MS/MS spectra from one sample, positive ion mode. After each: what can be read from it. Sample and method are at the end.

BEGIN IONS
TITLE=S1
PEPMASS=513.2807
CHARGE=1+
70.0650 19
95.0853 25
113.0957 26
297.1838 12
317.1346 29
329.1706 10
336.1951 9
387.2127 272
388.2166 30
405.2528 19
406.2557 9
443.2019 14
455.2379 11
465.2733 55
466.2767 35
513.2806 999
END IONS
C28H42NaO7+; most likely C28H42O7 as [M+Na]+. No structure assigned. Retention 4.7 min.
Fragment ions: 513.2806 C28H42NaO7+ precursor; 455.2379 C25H36NaO6+; 443.2019 C23H32NaO7+; 387.2127 C21H32NaO5+; 317.1346 C16H22NaO5+; 297.1838 C20H25O2+; 113.0957 C7H13O+; 95.0853 C7H11+

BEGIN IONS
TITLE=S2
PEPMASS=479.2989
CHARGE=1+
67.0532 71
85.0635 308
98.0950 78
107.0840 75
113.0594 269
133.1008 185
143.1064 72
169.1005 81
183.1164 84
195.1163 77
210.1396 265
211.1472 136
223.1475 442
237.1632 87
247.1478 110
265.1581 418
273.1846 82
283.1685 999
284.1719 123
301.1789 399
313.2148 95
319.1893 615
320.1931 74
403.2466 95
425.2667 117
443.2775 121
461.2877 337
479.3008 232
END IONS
C27H43O7+; most likely C27H42O7 as [M+H]+. No structure assigned. Retention 4.7 min.
Fragment ions: 479.3008 C27H43O7+ precursor; 461.2877 C27H41O6+; 443.2775 C27H39O5+; 425.2667 C27H37O4+; 403.2466 C24H35O5+; 319.1893 C19H27O4+; 313.2148 C21H29O2+; 301.1789 C19H25O3+; 273.1846 C18H25O2+; 247.1478 C19H19+; 237.1632 C18H21+; 223.1475 C17H19+; 211.1472 C16H19+; 210.1396 C16H18+•; 195.1163 C15H15+; 183.1164 C14H15+; 169.1005 C13H13+; 143.1064 C8H15O2+; 133.1008 C10H13+; 113.0594 C6H9O2+; 67.0532 C5H7+

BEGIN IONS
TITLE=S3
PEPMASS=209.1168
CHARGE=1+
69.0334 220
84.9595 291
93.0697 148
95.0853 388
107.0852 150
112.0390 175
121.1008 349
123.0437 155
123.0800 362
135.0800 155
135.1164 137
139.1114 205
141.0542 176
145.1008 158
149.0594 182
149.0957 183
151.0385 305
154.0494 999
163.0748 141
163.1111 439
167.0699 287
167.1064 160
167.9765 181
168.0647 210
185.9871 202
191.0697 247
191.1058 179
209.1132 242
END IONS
Losses from the precursor: H2O to 191.1058, C3H6 to 167.0699, CH2O2 to 163.1111, C2H4O2 to 149.0957. Fragments with one fitting formula: 167.1064 C10H15O2+, 167.0699 C9H11O3+, 163.1111 C11H15O+, 149.0957 C10H13O+, 145.1008 C11H13+, 141.0542 C7H9O3+, 139.1114 C9H15O+, 135.1164 C10H15+, 135.0800 C9H11O+, 123.0800 C8H11O+, 123.0437 C7H7O2+, 107.0852 C8H11+, 95.0853 C7H11+, 93.0697 C7H9+, 69.0334 C4H5O+. Retention 4.7 min.

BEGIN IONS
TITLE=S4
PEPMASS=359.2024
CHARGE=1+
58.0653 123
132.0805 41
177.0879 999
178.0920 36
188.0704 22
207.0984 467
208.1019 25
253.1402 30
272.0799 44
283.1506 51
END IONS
The ion is C14H27N6O5+. Class: Organonitrogen compounds. Retention 4.6 min.
Chance of each structure for C14H28N6O6 [M+H-H2O]+: 30% COCN(CO)c1nc(N(COC)COC)nc(N(COC)COC)n1; 70% none of these
Fragment ions: 283.1506 C11H19N6O3+; 177.0879 C7H9N6+; 132.0805 C9H10N+; 58.0653 C3H8N+

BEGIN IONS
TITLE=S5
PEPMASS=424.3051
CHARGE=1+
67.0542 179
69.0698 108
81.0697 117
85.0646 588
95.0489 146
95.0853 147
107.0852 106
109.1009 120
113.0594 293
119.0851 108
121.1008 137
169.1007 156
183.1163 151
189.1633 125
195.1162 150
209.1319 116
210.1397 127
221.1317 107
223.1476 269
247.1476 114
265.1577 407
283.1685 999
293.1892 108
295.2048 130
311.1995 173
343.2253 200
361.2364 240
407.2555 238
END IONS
C24H42NO5+; most likely C24H38O5 as [M+NH4]+. No structure assigned. A better scan would help confirm this. Retention 4.8 min.
Fragment ions: 361.2364 C22H33O4+; 343.2253 C22H31O3+; 311.1995 C21H27O2+; 295.2048 C21H27O+; 293.1892 C21H25O+; 223.1476 C17H19+; 221.1317 C17H17+; 210.1397 C16H18+•; 209.1319 C16H17+; 195.1162 C15H15+; 189.1633 C14H21+; 183.1163 C14H15+; 169.1007 C13H13+; 119.0851 C9H11+; 113.0594 C6H9O2+; 109.1009 C8H13+; 107.0852 C8H11+; 95.0853 C7H11+; 95.0489 C6H7O+; 85.0646 C5H9O+; 81.0697 C6H9+; 69.0698 C5H9+; 67.0542 C5H7+

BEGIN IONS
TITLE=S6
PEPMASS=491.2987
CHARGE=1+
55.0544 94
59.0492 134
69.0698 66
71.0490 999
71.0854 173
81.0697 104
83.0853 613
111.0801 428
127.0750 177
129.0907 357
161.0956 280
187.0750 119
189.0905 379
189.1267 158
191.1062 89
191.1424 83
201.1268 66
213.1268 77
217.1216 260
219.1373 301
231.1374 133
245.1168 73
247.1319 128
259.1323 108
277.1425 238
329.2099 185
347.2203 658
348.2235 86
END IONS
Tentative composition C28H43O7+. Retention 4.7 min.
Fragment ions: 347.2203 C21H31O4+; 329.2099 C21H29O3+; 277.1425 C16H21O4+; 259.1323 C16H19O3+; 247.1319 C15H19O3+; 245.1168 C15H17O3+; 231.1374 C15H19O2+; 219.1373 C14H19O2+; 217.1216 C14H17O2+; 213.1268 C15H17O+; 201.1268 C14H17O+; 191.1424 C13H19O+; 191.1062 C12H15O2+; 189.1267 C13H17O+; 189.0905 C12H13O2+; 187.0750 C12H11O2+; 161.0956 C11H13O+; 129.0907 C7H13O2+; 127.0750 C7H11O2+; 111.0801 C7H11O+; 83.0853 C6H11+; 81.0697 C6H9+; 71.0854 C5H11+; 71.0490 C4H7O+; 69.0698 C5H9+; 59.0492 C3H7O+; 55.0544 C4H7+

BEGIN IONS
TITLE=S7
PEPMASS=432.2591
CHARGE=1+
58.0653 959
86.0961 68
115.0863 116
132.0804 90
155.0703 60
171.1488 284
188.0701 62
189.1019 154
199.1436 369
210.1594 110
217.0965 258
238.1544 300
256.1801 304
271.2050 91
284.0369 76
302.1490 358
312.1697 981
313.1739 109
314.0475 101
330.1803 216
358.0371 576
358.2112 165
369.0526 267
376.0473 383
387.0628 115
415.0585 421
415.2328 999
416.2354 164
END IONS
[M+NH4]+ of C22H30N4O4; a weak lead is Tentoxin, CC(C)CC1NC(=O)C(C)N(C)C(=O)CNC(=O)C(=Cc2ccccc2)N(C)C1=O or something close to it. Class: Carboxylic acids and derivatives. Retention 4.6 min.
Chance of each structure for C22H30N4O4 [M+NH4]+: 66% Tentoxin, CC(C)CC1NC(=O)C(C)N(C)C(=O)CNC(=O)C(=Cc2ccccc2)N(C)C1=O; 34% none of these
Fragment ions: 415.2328 C22H31N4O4+; 358.2112 C20H28N3O3+; 330.1803 C18H24N3O3+; 312.1697 C18H22N3O2+; 302.1490 C16H20N3O3+; 271.2050 C19H27O+; 256.1801 C16H22N3+; 238.1544 C12H20N3O2+; 217.0965 C12H13N2O2+; 210.1594 C11H20N3O+; 199.1436 C10H19N2O2+; 189.1019 C11H13N2O+; 188.0701 C11H10NO2+; 171.1488 C9H19N2O+; 155.0703 C8H11O3+; 132.0804 C9H10N+; 115.0863 C5H11N2O+; 86.0961 C5H12N+; 58.0653 C3H8N+

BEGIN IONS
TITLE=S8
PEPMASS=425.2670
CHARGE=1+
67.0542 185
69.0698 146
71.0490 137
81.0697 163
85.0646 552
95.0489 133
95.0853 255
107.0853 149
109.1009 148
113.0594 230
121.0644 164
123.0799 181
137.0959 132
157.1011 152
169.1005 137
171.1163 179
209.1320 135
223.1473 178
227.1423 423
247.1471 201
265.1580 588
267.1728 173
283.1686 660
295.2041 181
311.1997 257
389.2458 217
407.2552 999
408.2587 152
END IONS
Losses from the precursor: 2 H2O to 389.2458. Fragments with one fitting formula: 171.1163 C13H15+, 169.1005 C13H13+, 157.1011 C12H13+, 137.0959 C9H13O+, 123.0799 C8H11O+, 121.0644 C8H9O+, 113.0594 C6H9O2+, 109.1009 C8H13+, 107.0853 C8H11+, 95.0853 C7H11+, 95.0489 C6H7O+, 85.0646 C5H9O+, 81.0697 C6H9+, 71.0490 C4H7O+, 69.0698 C5H9+, 67.0542 C5H7+. Retention 4.7 min.

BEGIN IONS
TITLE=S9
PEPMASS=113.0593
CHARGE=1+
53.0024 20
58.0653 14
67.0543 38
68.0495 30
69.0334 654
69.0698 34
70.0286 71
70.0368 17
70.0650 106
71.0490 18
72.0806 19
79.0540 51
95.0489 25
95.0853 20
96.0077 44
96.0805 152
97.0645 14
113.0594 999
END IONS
Fragments with one fitting formula: 79.0540 C6H7+, 70.0286 C3H4NO+, 69.0698 C5H9+, 69.0334 C4H5O+, 67.0543 C5H7+. Retention 4.7 min.

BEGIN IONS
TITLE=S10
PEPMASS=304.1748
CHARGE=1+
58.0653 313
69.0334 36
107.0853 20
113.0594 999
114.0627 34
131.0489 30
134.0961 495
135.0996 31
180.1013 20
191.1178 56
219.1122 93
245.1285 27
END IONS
Tentative composition C14H26NO6+. Retention 4.6 min.
Fragment ions: 113.0594 C6H9O2+

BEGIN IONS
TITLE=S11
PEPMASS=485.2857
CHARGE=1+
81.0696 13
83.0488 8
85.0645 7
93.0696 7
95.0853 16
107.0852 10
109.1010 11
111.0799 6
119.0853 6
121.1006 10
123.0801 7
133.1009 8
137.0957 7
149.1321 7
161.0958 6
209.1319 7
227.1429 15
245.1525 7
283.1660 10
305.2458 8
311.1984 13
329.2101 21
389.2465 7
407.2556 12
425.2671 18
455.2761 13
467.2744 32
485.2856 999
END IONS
Tentative composition C27H42NaO6+. Retention 4.8 min.
Fragment ions: 485.2856 C27H42NaO6+ precursor; 467.2744 C27H40NaO5+; 455.2761 C26H40NaO5+; 425.2671 C27H37O4+; 389.2465 C27H33O2+; 329.2101 C21H29O3+; 311.1984 C19H28NaO2+; 305.2458 C20H33O2+; 283.1660 C17H24NaO2+; 245.1525 C16H21O2+; 227.1429 C16H19O+; 209.1319 C16H17+; 161.0958 C11H13O+; 149.1321 C11H17+; 137.0957 C9H13O+; 133.1009 C10H13+; 123.0801 C8H11O+; 119.0853 C9H11+; 111.0799 C7H11O+; 109.1010 C8H13+; 107.0852 C8H11+; 95.0853 C7H11+; 93.0696 C7H9+; 85.0645 C5H9O+; 83.0488 C5H7O+; 81.0696 C6H9+

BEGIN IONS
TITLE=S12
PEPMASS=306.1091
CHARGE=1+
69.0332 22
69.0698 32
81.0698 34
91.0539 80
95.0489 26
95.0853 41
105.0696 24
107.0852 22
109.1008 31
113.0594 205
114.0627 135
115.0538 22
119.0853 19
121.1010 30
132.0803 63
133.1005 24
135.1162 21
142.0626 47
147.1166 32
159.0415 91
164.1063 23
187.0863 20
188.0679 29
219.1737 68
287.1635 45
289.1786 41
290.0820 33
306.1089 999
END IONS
Likely O=C(Cc1ccccc1)NC(Cc1ccccc1)C(=O)O (C17H17NO3, [M+Na]+). Another ion of the same compound would help confirm this. Retention 4.6 min.
Fragment ions: 306.1089 C17H17NNaO3+ precursor; 188.0679 C9H11NNaO2+; 164.1063 C10H14NO+; 159.0415 C8H8NaO2+; 147.1166 C11H15+; 142.0626 C8H9NNa+; 133.1005 C10H13+; 132.0803 C9H10N+; 119.0853 C9H11+; 115.0538 C9H7+; 113.0594 C6H9O2+; 109.1008 C8H13+; 107.0852 C8H11+; 105.0696 C8H9+; 95.0853 C7H11+; 95.0489 C6H7O+; 91.0539 C7H7+ benzyl/tropylium; 81.0698 C6H9+; 69.0698 C5H9+; 69.0332 C4H5O+

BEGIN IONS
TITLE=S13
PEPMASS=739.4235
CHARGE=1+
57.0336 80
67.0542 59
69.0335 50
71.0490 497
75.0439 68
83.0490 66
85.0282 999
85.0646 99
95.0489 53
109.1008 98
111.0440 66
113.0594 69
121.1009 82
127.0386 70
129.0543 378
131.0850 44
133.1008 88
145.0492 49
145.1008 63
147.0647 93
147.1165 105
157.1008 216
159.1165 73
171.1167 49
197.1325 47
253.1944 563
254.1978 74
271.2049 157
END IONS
[M+H]+ of C39H62O13; a weak lead is CC1OC(OC2C(OC3CCC4(C)C(=CCC5C4CCC4(C)C5CC5OC6(CCC(CO)CO6)C(C)C54)C3)OC(CO)C(O)C2O)C(O)C(O)C1O or something close to it. Class: Steroids and steroid derivatives. Retention 4.7 min.
Fragment ions: 271.2049 C19H27O+; 253.1944 C19H25+; 197.1325 C15H17+; 171.1167 C13H15+; 159.1165 C12H15+; 157.1008 C12H13+; 147.1165 C11H15+; 147.0647 C6H11O4+; 145.1008 C11H13+; 145.0492 C6H9O4+; 133.1008 C10H13+; 131.0850 C10H11+; 129.0543 C6H9O3+; 127.0386 C6H7O3+; 113.0594 C6H9O2+; 111.0440 C6H7O2+; 109.1008 C8H13+; 95.0489 C6H7O+; 85.0646 C5H9O+; 85.0282 C4H5O2+; 83.0490 C5H7O+; 75.0439 C3H7O2+; 71.0490 C4H7O+; 69.0335 C4H5O+; 67.0542 C5H7+; 57.0336 C3H5O+

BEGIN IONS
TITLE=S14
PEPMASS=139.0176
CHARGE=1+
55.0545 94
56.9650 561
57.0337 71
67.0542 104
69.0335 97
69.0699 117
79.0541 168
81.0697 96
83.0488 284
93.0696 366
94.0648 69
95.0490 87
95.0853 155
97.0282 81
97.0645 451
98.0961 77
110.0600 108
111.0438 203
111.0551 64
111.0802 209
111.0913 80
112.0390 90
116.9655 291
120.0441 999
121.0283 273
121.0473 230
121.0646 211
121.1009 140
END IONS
Likely calcium adduct ion: CaC4H7N2O+. A better scan would help confirm this. Retention 4.7 min.

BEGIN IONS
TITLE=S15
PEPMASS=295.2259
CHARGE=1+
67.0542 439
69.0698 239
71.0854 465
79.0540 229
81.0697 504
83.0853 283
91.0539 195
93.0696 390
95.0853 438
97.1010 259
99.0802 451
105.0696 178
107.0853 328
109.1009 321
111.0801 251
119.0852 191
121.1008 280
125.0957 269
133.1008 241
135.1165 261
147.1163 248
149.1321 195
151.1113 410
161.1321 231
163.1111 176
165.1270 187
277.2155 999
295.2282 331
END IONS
Tentatively the lipid FA 18:3;O (C18H30O3, [M+H]+). Retention 4.6 min.
Fragment ions: 295.2282 C18H31O3+ precursor; 277.2155 C18H29O2+; 165.1270 C11H17O+; 163.1111 C11H15O+; 161.1321 C12H17+; 151.1113 C10H15O+; 149.1321 C11H17+; 147.1163 C11H15+; 135.1165 C10H15+; 133.1008 C10H13+; 125.0957 C8H13O+; 119.0852 C9H11+; 111.0801 C7H11O+; 109.1009 C8H13+; 107.0853 C8H11+; 105.0696 C8H9+; 99.0802 C6H11O+; 97.1010 C7H13+; 95.0853 C7H11+; 93.0696 C7H9+; 91.0539 C7H7+; 83.0853 C6H11+; 81.0697 C6H9+; 79.0540 C6H7+; 71.0854 C5H11+; 69.0698 C5H9+; 67.0542 C5H7+

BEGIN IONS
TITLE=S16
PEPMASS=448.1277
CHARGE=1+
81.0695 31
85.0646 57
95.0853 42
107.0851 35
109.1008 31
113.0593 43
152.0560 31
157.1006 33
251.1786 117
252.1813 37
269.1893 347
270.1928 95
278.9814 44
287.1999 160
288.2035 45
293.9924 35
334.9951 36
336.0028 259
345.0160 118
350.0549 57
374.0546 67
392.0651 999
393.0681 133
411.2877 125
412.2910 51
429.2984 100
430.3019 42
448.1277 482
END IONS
Likely metal adduct ion. Retention 4.8 min.

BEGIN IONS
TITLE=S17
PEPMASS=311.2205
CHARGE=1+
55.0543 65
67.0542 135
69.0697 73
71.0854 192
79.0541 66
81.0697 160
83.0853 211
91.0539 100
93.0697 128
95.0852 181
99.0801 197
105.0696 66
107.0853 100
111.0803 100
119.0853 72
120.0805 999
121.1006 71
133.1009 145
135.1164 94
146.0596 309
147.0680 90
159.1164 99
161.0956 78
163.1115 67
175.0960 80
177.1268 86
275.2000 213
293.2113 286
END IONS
Losses from the precursor: 2 H2O to 275.2000. Fragments with one fitting formula: 163.1115 C11H15O+, 135.1164 C10H15+, 133.1009 C10H13+, 120.0805 C8H10N+, 119.0853 C9H11+, 111.0803 C7H11O+, 107.0853 C8H11+, 105.0696 C8H9+, 99.0801 C6H11O+, 95.0852 C7H11+, 93.0697 C7H9+, 91.0539 C7H7+, 83.0853 C6H11+, 81.0697 C6H9+, 79.0541 C6H7+, 71.0854 C5H11+, 69.0697 C5H9+, 67.0542 C5H7+, 55.0543 C4H7+. Often a marker: 120.0805 (phenylalanine immonium); isomers are possible. Retention 4.8 min.

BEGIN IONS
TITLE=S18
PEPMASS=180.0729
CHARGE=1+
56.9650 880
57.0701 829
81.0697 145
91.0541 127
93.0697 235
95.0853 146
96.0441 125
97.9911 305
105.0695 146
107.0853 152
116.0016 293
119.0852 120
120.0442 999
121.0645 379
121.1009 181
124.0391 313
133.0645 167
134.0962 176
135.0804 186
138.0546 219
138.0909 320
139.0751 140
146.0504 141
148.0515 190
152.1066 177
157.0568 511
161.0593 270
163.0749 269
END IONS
Tentative composition C10H11O3+. What was isolated is the M+1 isotope of that ion. Retention 4.6 min.

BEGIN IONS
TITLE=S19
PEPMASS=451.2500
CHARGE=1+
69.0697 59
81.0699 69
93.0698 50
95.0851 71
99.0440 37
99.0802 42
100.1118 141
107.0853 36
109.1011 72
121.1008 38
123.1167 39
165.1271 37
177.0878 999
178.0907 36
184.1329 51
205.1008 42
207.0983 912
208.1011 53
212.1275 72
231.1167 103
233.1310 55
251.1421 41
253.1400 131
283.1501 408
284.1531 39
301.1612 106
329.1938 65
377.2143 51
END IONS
Fragments with one fitting formula: 109.1011 C8H13+, 100.1118 C6H14N+, 95.0851 C7H11+, 93.0698 C7H9+, 81.0699 C6H9+, 69.0697 C5H9+. Retention 4.7 min.

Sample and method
Sample origin: Alternaria
MS platform: Q Exactive
Sample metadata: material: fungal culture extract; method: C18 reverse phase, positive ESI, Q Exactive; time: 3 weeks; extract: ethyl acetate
Title: Chemical and Genetic Fungal Diversity
Tags: LCMS, ALTERNARIA
